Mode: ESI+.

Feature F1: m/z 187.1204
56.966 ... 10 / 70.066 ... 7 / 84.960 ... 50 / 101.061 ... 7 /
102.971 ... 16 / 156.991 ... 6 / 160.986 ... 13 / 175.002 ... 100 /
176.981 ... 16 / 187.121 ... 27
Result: Low-mass fragments fit 70.066 C4H8N+. Formula: undetermined. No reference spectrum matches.

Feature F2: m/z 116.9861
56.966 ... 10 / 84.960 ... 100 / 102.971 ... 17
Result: Reads as inorganic or metal-containing ion. Estimated probability 0.80.

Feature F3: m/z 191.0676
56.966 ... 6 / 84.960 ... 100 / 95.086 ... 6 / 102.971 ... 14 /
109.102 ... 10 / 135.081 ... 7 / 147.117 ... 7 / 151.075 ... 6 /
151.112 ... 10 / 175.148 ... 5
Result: The ion is C9H12NaO3+. Another ion of the same compound would help confirm this. Some main peaks are unassigned, so the spectrum may be mixed.

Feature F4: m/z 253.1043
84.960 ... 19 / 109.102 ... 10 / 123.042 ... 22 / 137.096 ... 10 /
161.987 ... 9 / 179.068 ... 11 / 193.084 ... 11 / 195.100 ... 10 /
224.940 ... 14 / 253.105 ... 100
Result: Tentative composition C11H18NaO5+. Estimated probability 0.61.
Fragment ions: m/z 109.102 C8H13+; m/z 123.042 C5H8NaO2+; m/z 137.096 C9H13O+; m/z 179.068 C8H12NaO3+ (loss of C3H6O2); m/z 193.084 C9H14NaO3+ (loss of C2H4O2); m/z 195.100 C9H16NaO3+ (loss of C2H2O2); m/z 253.105 C11H18NaO5+ (precursor)

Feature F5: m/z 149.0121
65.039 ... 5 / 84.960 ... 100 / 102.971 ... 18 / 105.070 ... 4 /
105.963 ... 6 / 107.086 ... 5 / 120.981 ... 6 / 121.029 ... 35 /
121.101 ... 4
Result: Neutral losses: C2H6O to 102.971. Formula: undetermined. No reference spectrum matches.

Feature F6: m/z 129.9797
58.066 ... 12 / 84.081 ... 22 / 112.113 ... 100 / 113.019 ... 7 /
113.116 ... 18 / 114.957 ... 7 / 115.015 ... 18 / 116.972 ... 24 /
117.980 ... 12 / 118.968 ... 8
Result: Formula: undetermined. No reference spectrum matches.

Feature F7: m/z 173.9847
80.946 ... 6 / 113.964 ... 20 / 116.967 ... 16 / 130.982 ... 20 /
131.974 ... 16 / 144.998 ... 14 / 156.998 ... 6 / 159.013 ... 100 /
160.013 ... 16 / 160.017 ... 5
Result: Reads as inorganic or metal-containing ion. Estimated probability 0.80.

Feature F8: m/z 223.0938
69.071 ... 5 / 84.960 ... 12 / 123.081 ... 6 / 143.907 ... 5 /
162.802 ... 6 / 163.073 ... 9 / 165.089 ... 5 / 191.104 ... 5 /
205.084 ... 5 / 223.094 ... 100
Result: Tentative composition C10H16NaO4+.

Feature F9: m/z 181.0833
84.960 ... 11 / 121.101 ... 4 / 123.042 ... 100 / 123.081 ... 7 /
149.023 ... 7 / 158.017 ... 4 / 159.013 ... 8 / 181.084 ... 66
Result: Tentative composition C8H14NaO3+. Estimated probability 0.87.
Chance of each structure for C8H14O3 [M+Na]+: 1-hydroxypropyl 2-methylbut-2-enoate, CC=C(C)C(=O)OC(O)CC, p=27%; 4-hydroxy-4-methylheptane-2,6-dione, CC(=O)CC(C)(O)CC(C)=O, p=9%; 1-hydroxypropyl 3-methylbut-2-enoate, CCC(O)OC(=O)C=C(C)C, p=7%; 6-hydroxy-6-methylheptane-2,4-dione, CC(=O)CC(=O)CC(C)(C)O, p=6%; none of these, p=51%
Fragment ions: m/z 123.042 C5H8NaO2+ (loss of C3H6O); m/z 123.081 C8H11O+ (loss of H3NaO2); m/z 181.084 C8H14NaO3+ (precursor)

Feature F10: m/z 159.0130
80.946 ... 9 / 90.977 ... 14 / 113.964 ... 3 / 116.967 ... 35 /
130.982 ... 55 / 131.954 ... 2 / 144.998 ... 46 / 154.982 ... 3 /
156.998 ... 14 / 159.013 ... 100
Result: Reads as inorganic or metal-containing ion. Estimated probability 0.80.

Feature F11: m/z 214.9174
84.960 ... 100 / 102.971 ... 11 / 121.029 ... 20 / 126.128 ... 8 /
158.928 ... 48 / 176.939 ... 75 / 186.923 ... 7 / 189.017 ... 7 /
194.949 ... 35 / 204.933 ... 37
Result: Reads as inorganic or metal-containing ion. Estimated probability 0.80.

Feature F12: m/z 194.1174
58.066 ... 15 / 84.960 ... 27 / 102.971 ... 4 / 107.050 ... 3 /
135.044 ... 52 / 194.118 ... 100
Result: [M]+ of C11H16NO2; best candidate, uncertain: (4-carboxyphenyl)methyl-trimethylazanium, C[N+](C)(C)Cc1ccc(C(=O)O)cc1. Estimated probability 0.53.
Chance of each structure for C11H16NO2 [M]+: (4-carboxyphenyl)methyl-trimethylazanium, C[N+](C)(C)Cc1ccc(C(=O)O)cc1, p=53%; (3-carboxyphenyl)methyl-trimethylazanium, C[N+](C)(C)Cc1cccc(C(=O)O)c1, p=5%; none of these, p=42%
Fragment ions: m/z 58.066 C3H8N+; m/z 107.050 C7H7O+ (loss of C4H9NO); m/z 135.044 C8H7O2+ (loss of C3H9N); m/z 194.118 C11H16NO2+ (precursor)

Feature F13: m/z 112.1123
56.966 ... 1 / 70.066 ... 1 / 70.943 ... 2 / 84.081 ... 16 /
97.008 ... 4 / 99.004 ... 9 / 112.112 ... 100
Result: Tentative composition C7H14N+. May be an in-source fragment. Estimated probability 0.65.
Fragment ions: m/z 70.066 C4H8N+ (loss of C3H6); m/z 84.081 C5H10N+ (loss of C2H4); m/z 112.112 C7H14N+ (precursor)

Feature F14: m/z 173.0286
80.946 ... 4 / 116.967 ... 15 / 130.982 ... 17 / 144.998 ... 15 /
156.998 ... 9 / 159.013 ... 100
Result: Likely magnesium adduct ion: MgC4H6N4ONa+. Estimated probability 0.83.

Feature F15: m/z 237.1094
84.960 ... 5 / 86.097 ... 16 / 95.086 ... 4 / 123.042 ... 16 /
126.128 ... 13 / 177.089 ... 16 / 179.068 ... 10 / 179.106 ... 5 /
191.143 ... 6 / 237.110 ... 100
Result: Neutral losses: C2H4O2 to 177.089. Low-mass fragments fit 95.086 C7H11+. Formula: undetermined. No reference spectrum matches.

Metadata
Acquired on: Q Exactive
Preparation in this study: Chemical standards in a 96-well plate analysed by LC-MS/MS on a Q Exactive, positive mode.
Sample: method: positive mode, Q Exactive; material: chemical standard; run type: standard
Project: MSMS-Chooser - GNPS00004
